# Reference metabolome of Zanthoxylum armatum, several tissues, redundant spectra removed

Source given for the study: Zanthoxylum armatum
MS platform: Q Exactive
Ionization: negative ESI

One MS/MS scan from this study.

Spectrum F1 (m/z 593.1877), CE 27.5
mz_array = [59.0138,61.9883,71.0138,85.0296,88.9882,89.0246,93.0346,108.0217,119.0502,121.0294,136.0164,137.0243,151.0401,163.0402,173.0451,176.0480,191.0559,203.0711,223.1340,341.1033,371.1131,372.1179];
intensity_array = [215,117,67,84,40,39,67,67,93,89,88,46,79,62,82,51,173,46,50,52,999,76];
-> Ion formula C28H33O14-; adduct and structure open.
